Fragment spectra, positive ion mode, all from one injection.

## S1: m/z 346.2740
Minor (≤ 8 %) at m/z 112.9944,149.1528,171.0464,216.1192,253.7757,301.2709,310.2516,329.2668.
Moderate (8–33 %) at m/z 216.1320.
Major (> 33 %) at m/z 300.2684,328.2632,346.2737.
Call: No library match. Formula: undetermined. Losses from the precursor: H2O to 328.2632, CH2O2 to 300.2684. Retention time: 12.1 min.

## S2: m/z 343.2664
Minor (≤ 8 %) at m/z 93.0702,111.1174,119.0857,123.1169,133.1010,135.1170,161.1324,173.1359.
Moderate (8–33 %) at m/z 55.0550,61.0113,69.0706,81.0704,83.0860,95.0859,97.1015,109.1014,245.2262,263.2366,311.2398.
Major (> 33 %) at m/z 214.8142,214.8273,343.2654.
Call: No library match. Formula: undetermined. Low-mass fragments fit 135.1170 C10H15+, 133.1010 C10H13+, 123.1169 C9H15+, 119.0857 C9H11+, 111.1174 C8H15+, 109.1014 C8H13+, 97.1015 C7H13+, 95.0859 C7H11+, 93.0702 C7H9+, 83.0860 C6H11+, 81.0704 C6H9+. Retention time: 12.1 min.

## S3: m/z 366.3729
Minor (≤ 8 %) at m/z 55.0550 [C4H7+],100.0761 [C5H10NO+],109.1015 [C8H13+],111.1172 [C8H15+],114.0917 [C6H12NO+],121.1014 [C9H13+],135.1169 [C10H15+],142.1229 [C8H16NO+],149.1325 [C11H17+].
Moderate (8–33 %) at m/z 57.0706 [C4H9+],69.0706 [C5H9+],71.0863 [C5H11+],81.0705 [C6H9+],83.0861 [C6H11+],85.1017 [C6H13+],95.0860 [C7H11+],97.1016 [C7H13+],284.2946 [C18H38NO+ (C6H10 lost)],331.3361 [C24H43+ (H2O + NH3 lost)],349.3463 [C24H45O+ (NH3 lost)].
Major (> 33 %) at m/z 214.8905,366.3730 [precursor].
Call: Ion formula C24H48NO+; adduct and structure open. Likely class: Fatty Acyls. Retention time: 12.2 min.

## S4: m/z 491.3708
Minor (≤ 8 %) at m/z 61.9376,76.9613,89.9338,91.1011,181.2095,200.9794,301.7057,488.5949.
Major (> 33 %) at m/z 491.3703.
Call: Ion formula C28H52NaO5+; adduct and structure open. This ion alone may not settle the call. Retention time: 12.2 min.

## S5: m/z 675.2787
Minor (≤ 8 %) at m/z 78.9869,99.1070,124.0412,147.9785,261.1436 [C9H22N2NaO5+],284.1364 [C13H20N2O5+•],457.2184 [C33H29O2+],548.2191,548.2745,565.2822 [C34H37N4O4+].
Moderate (8–33 %) at m/z 301.7064,529.2552 [C29H36N3NaO5+•],584.2372 [C31H35N3NaO7+ (C6H5N lost)],588.2670,601.2406,615.2602 [C35H36N4NaO5+ (C2H4O2 lost)],643.2491.
Major (> 33 %) at m/z 587.2629 [C34H36N4NaO4+ (C3H4O3 lost)],675.2794 [precursor].
Call: Likely formula C37H40N4O7 ([M+Na]+, ion C37H40N4NaO7+). A better scan would help confirm this. Retention time: 12.3 min.
Possible structures for C37H40N4O7 [M+Na]+ (probability): C=Cc1c(C)c2cc3nc(c4c5nc(cc6[nH]c(cc1[nH]2)c(C)c6CC)C(C)=C5C(=O)OC4(OC)C(=O)OC)C(CCC(=O)OC)C3C (0.13); C=Cc1c(C)c2cc3nc(c(C(=O)C(=O)OC)c4nc(cc5[nH]c(cc1[nH]2)c(C)c5CC)C(C)=C4C(=O)OC)C(CCC(=O)OC)C3C (in silico) (0.03); not listed (0.84)

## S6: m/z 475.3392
Minor (≤ 8 %) at m/z 63.9277,95.9579,96.8579,119.0859 [C9H11+],221.0317,221.0509,221.0732,305.7461,366.0037.
Moderate (8–33 %) at m/z 221.0630.
Major (> 33 %) at m/z 219.0991 [C11H16NaO3+],475.3404 [precursor].
Call: Best ion formula, uncertain: C27H48NaO5+. A better scan would help confirm this. Retention time: 12.4 min.

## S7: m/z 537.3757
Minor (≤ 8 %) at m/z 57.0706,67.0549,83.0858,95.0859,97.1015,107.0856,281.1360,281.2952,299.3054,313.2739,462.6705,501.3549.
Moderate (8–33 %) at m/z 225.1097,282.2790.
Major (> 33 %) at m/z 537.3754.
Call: Best ion formula, uncertain: C29H54NaO7+. Retention time: 12.4 min.

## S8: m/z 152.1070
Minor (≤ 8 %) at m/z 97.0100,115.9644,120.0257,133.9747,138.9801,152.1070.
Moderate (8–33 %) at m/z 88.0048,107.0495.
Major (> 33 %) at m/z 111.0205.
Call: Best ion formula, uncertain: C9H14NO+. Some main peaks are unassigned, so the spectrum may be mixed. Retention time: 12.5 min.

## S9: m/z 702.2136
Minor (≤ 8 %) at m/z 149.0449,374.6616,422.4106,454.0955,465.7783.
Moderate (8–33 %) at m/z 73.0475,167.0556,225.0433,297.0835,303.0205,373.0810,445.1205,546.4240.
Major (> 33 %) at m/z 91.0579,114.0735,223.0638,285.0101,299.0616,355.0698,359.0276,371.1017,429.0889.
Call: Likely siloxane background ion. Retention time: 12.5 min.

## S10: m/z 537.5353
Moderate (8–33 %) at m/z 281.2950 [C18H37N2+],299.3056 [C18H39N2O+],537.5358 [precursor].
Major (> 33 %) at m/z 282.2791 [C18H36NO+].
Call: Likely N-[2-(hexadecanoylamino)ethyl]hexadecanamide, CCCCCCCCCCCCCCCC(=O)NCCNC(=O)CCCCCCCCCCCCCCC or a close isomer (C34H68N2O2, [M+H]+). Likely class: Fatty Acyls. Retention time: 12.5 min.
Possible structures for C34H68N2O2 [M+H]+ (probability): N-[2-(hexadecanoylamino)ethyl]hexadecanamide, CCCCCCCCCCCCCCCC(=O)NCCNC(=O)CCCCCCCCCCCCCCC (0.73); 2-hexyl-N-[2-(2-hexyldecanoylamino)ethyl]decanamide, CCCCCCCCC(CCCCCC)C(=O)NCCNC(=O)C(CCCCCC)CCCCCCCC (0.04); not listed (0.23)

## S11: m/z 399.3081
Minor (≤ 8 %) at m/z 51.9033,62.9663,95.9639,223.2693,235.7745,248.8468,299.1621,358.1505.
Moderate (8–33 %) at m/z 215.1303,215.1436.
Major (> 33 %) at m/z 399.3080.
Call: Ion formula C21H44NaO5+; adduct and structure open. This ion alone may not settle the call. Retention time: 12.5 min.

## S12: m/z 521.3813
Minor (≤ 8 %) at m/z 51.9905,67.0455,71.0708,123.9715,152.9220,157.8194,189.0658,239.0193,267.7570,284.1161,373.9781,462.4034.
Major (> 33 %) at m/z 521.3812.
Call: Best ion formula, uncertain: C29H54NaO6+. This ion alone may not settle the call. Retention time: 12.6 min.

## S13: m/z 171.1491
Minor (≤ 8 %) at m/z 55.0550,83.0861 [C6H11+ (C3H8N2O lost)],100.1126 [C6H14N+ (C3H5NO lost)],130.1591.
Moderate (8–33 %) at m/z 72.0451 [C3H6NO+ (C6H13N lost)].
Major (> 33 %) at m/z 89.0715 [C3H9N2O+ (C6H10 lost)],171.1491 [precursor].
Call: Likely formula C9H18N2O ([M+H]+, ion C9H19N2O+). Retention time: 12.6 min.
Possible structures for C9H18N2O [M+H]+ (probability): 3-Cyclohexyl-1,1-dimethylurea, CN(C)C(=O)NC1CCCCC1 (0.28); not listed (0.72)

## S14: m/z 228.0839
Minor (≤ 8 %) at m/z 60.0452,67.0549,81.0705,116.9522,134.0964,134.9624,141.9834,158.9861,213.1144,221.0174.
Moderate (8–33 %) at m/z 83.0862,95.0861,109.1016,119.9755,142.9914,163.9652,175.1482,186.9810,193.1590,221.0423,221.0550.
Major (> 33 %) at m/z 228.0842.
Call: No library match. Formula: undetermined. Low-mass fragments fit 67.0549 C5H7+. Retention time: 12.8 min.

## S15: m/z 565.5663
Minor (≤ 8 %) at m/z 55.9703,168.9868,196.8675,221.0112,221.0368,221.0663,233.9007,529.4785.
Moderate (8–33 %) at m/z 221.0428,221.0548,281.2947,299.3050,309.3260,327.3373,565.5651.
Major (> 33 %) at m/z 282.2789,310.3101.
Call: Likely N-[2-(hexadecanoylamino)ethyl]octadecanamide, CCCCCCCCCCCCCCCCCC(=O)NCCNC(=O)CCCCCCCCCCCCCCC or a close isomer (C36H72N2O2, [M+H]+). Retention time: 12.8 min.

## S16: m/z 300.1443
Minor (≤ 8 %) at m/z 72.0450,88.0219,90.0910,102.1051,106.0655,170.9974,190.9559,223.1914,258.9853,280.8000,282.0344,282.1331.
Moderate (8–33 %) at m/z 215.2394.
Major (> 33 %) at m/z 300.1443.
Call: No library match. Formula: undetermined. Low-mass fragments fit 106.0655 C7H8N+, 72.0450 C3H6NO+. Retention time: 12.9 min.

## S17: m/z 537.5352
Minor (≤ 8 %) at m/z 221.0344,221.0503,221.0620.
Moderate (8–33 %) at m/z 281.2949 [C18H37N2+],299.3055 [C18H39N2O+],537.5348 [precursor].
Major (> 33 %) at m/z 282.2790 [C18H36NO+].
Call: Likely N-[2-(hexadecanoylamino)ethyl]hexadecanamide, CCCCCCCCCCCCCCCC(=O)NCCNC(=O)CCCCCCCCCCCCCCC or a close isomer (C34H68N2O2, [M+H]+). Likely class: Fatty Acyls. Retention time: 13.0 min.
Possible structures for C34H68N2O2 [M+H]+ (probability): N-[2-(hexadecanoylamino)ethyl]hexadecanamide, CCCCCCCCCCCCCCCC(=O)NCCNC(=O)CCCCCCCCCCCCCCC (0.72); 2-hexyl-N-[2-(2-hexyldecanoylamino)ethyl]decanamide, CCCCCCCCC(CCCCCC)C(=O)NCCNC(=O)C(CCCCCC)CCCCCCCC (0.04); not listed (0.24)

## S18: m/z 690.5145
Minor (≤ 8 %) at m/z 60.0451 [C2H6NO+],67.0549,69.0706,81.0705,83.0862,95.0860 [C7H11+],97.1017,109.1016,254.2841,464.4464 [C30H58NO2+].
Moderate (8–33 %) at m/z 216.1957 [C12H26NO2+],266.2841 [C18H36N+],284.2946 [C18H38NO+].
Major (> 33 %) at m/z 482.4566 [C30H60NO3+],500.4673 [C30H62NO4+].
Call: Probably HexCer 31:1;O4, C37H71NO10, as [M+H]+. Retention time: 13.0 min.

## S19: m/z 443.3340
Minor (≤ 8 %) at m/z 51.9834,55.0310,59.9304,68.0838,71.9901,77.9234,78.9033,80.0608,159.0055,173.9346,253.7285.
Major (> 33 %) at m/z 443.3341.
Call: Ion formula C23H48NaO6+; adduct and structure open. This ion alone may not settle the call. Retention time: 13.0 min.

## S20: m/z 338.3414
Minor (≤ 8 %) at m/z 55.0550 [C4H7+],85.1018 [C6H13+],97.0652 [C6H9O+],100.0761 [C5H10NO+],114.0916 [C6H12NO+],123.1171 [C9H15+].
Moderate (8–33 %) at m/z 57.0707 [C4H9+],69.0706 [C5H9+],71.0862 [C5H11+],81.0705 [C6H9+],83.0861 [C6H11+],95.0860 [C7H11+],97.1017 [C7H13+],109.1015 [C8H13+],111.1172 [C8H15+],121.1014 [C9H13+],135.1169 [C10H15+],149.1325 [C11H17+],256.2634 [C16H34NO+ (C6H10 lost)],303.3045 [C22H39+ (H2O + NH3 lost)],321.3152 [C22H41O+ (NH3 lost)].
Major (> 33 %) at m/z 338.3416 [precursor].
Call: Likely formula C22H43NO ([M+H]+, ion C22H44NO+). Likely class: Fatty Acyls. Retention time: 13.0 min.

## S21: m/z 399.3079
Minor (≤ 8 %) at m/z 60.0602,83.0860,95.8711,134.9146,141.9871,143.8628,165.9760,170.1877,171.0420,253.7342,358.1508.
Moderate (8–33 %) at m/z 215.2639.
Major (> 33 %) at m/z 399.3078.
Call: Ion formula C21H44NaO5+; adduct and structure open. This ion alone may not settle the call. Retention time: 13.1 min.

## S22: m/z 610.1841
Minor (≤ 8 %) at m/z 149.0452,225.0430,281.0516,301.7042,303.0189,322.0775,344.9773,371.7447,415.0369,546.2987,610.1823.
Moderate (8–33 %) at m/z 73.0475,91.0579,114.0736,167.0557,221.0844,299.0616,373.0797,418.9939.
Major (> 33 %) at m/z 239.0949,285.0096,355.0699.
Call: Likely siloxane background ion. Retention time: 13.2 min.

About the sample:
Source given for the study: environmental samples
Run details: extract: PPL solid-phase extraction; method: laboratory 8; material: algae extract 15% in marine DOM
Title: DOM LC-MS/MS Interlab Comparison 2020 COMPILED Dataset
